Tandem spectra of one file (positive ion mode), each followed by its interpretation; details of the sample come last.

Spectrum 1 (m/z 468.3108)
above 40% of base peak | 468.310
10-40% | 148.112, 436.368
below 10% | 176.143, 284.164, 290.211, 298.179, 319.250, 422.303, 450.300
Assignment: Ion formula probably C29H42NO4+. Estimated probability 0.85. RT 469 s.
Peak formulas, by exact mass: m/z 148.112 C10H14N+ | m/z 176.143 C12H18N+ | m/z 284.164 C18H22NO2+ | m/z 290.211 C18H28NO2+ | m/z 298.179 C19H24NO2+ | m/z 319.250 C20H33NO2+• | m/z 450.300 C29H40NO3+ | m/z 468.310 C29H42NO4+ precursor

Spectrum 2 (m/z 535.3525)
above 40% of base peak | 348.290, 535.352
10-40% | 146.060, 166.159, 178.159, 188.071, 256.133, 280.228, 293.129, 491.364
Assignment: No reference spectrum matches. Candidate ion formulas, none certain: C33H47N2O4+ (96% of fragment height). Small ions: 166.159 C11H20N+. RT 473 s.

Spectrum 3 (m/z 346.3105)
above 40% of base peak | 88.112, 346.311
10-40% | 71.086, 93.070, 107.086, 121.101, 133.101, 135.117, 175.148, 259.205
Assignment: Tentatively N-pentyloctadeca-6,9,12,15-tetraenamide, CCC=CCC=CCC=CCC=CCCCCC(=O)NCCCCC or a related isomer (C23H39NO, [M+H]+). Estimated probability 0.63. RT 475 s.
Candidates for C23H39NO [M+H]+, with the chance of each: N-pentyloctadeca-6,9,12,15-tetraenamide, CCC=CCC=CCC=CCC=CCCCCC(=O)NCCCCC: 63% | not listed: 37%
Peak formulas, by exact mass: m/z 71.086 C5H11+ | m/z 88.112 C5H14N+ | m/z 93.070 C7H9+ | m/z 107.086 C8H11+ | m/z 121.101 C9H13+ | m/z 133.101 C10H13+ | m/z 135.117 C10H15+ | m/z 175.148 C13H19+ | m/z 259.205 C18H27O+ | m/z 346.311 C23H40NO+ precursor

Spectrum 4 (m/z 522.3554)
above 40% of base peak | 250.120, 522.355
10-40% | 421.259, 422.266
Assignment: Ion formula probably C26H53NO7P+. Class: Glycerophospholipids. Estimated probability 0.72. RT 480 s.
Peak formulas, by exact mass: m/z 250.120 C10H21NO4P+ | m/z 422.266 C20H41NO6P+ | m/z 522.355 C26H53NO7P+ precursor

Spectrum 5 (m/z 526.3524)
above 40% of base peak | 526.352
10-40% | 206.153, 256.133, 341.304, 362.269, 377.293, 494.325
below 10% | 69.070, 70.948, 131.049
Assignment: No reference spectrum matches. Candidate ion formulas, none certain: C32H48NO5+ (79% of fragment height). If C32H48NO5+: assigned ions: 494.325 C31H44NO4+, 362.269 C22H36NO3+, 341.304 C21H41O3+, 256.133 C16H18NO2+, 206.153 C13H20NO+, 131.049 C9H7O+, 69.070 C5H9+. RT 488 s.

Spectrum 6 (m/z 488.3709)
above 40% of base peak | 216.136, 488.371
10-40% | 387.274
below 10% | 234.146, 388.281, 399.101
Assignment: Ion formula probably C28H51NNaO4+. This ion alone may not settle the call. Estimated probability 0.85. RT 490 s.
Peak formulas, by exact mass: m/z 216.136 C12H19NNaO+ | m/z 234.146 C12H21NNaO2+ | m/z 387.274 C22H38NNaO3+• | m/z 488.371 C28H51NNaO4+ precursor

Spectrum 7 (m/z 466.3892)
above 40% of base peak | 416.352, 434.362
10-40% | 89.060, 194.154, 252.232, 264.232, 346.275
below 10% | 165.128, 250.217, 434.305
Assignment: Ion formula probably C28H52NO4+. Estimated probability 0.70. RT 498 s.
Peak formulas, by exact mass: m/z 165.128 C11H17O+ | m/z 194.154 C12H20NO+ | m/z 250.217 C16H28NO+ | m/z 252.232 C16H30NO+ | m/z 264.232 C17H30NO+ | m/z 416.352 C27H46NO2+ | m/z 434.362 C27H48NO3+

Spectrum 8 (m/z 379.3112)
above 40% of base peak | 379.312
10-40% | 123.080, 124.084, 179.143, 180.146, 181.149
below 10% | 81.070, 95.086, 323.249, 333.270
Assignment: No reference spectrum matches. No confident formula. Precursor loses C2H6O to 333.270, C4H8 to 323.249. Small ions: 123.080 C8H11O+, 95.086 C7H11+, 81.070 C6H9+. RT 500 s.

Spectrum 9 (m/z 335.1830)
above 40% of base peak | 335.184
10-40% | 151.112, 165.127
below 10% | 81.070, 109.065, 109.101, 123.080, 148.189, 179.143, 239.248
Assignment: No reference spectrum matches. Candidate ion formulas, none certain: C17H28NaO5+ (64% of fragment height). Small ions: 165.127 C11H17O+, 151.112 C10H15O+, 123.080 C8H11O+, 109.101 C8H13+, 109.065 C7H9O+, 81.070 C6H9+. RT 529 s.

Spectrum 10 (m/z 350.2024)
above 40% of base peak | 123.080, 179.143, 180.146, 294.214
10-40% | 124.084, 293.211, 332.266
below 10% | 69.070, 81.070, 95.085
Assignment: Ion formula probably C18H30NaO5+. What was isolated is the M+1 isotope of that ion. RT 537 s.

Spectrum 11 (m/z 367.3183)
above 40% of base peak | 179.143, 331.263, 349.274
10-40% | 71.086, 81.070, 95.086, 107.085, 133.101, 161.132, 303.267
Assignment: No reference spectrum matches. No confident formula. Small ions: 161.132 C12H17+, 133.101 C10H13+, 107.085 C8H11+, 95.086 C7H11+, 81.070 C6H9+, 71.086 C5H11+. RT 537 s.

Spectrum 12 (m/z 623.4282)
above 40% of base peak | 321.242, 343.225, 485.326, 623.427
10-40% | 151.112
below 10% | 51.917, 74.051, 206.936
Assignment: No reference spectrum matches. Candidate ion formulas, none certain: C37H60NaO6+ (80% of fragment height). Small ions: 151.112 C10H15O+. RT 543 s.

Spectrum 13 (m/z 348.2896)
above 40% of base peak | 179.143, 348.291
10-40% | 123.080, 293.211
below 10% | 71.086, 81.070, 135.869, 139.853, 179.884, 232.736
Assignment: Ion formula probably C22H38NO2+. This scan alone may not settle the call. Estimated probability 0.89. RT 553 s.
Peak formulas, by exact mass: m/z 71.086 C5H11+ | m/z 81.070 C6H9+ | m/z 123.080 C8H11O+ | m/z 179.143 C12H19O+ | m/z 348.291 C22H38NO2+ precursor

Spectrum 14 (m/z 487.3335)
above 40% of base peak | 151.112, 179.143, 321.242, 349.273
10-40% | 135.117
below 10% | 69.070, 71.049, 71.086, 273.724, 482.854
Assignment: Composition C30H48O3P+; not identified further. This scan alone may not settle the call. RT 559 s.

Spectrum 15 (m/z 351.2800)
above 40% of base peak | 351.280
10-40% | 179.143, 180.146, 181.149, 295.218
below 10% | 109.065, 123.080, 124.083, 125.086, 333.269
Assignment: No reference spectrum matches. No confident formula. Precursor loses H2O to 333.269, C4H8 to 295.218. Small ions: 123.080 C8H11O+, 109.065 C7H9O+. RT 559 s.

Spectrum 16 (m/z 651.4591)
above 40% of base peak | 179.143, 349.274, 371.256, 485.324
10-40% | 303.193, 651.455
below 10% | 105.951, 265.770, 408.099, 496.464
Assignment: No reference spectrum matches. Candidate ion formulas, none certain: C39H64NaO6+ (70% of fragment height). RT 561 s.

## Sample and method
Source given for the study: environmental samples
Mass spectrometer: Q Exactive
Preparation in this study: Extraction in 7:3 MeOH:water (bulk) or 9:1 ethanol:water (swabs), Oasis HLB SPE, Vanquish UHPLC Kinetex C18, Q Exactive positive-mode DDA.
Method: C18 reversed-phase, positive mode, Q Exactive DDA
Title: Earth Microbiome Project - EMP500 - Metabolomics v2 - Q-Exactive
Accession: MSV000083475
